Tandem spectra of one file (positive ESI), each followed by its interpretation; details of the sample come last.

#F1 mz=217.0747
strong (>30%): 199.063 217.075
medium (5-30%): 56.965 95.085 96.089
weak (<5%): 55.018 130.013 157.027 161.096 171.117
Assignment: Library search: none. No formula scored well. Precursor loses H2O to 199.063. Fragments with one fitting formula: 95.085 C7H11+, 55.018 C3H3O+. Eluted at 168 s.

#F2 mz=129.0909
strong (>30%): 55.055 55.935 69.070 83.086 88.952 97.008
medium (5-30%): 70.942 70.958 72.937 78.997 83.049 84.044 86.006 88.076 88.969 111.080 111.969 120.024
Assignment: Ion C7H13O2+, likely [M+H]+ of C7H12O2; structure open. Eluted at 164 s.

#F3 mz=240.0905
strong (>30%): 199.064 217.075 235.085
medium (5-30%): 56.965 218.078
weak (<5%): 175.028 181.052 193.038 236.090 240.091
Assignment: Reads as metal adduct ion. Estimated probability 0.56. Eluted at 167 s.

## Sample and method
Source given for the study: C57BL/6N
Acquired on: Q Exactive
Method: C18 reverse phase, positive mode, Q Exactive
Extract: methanol-water (1:1)
Time: surgery
Material: rodent bedding
Latitude and longitude as deposited: 42.06 N, 87.67 W
Study: ONR Primary - Stool
Repository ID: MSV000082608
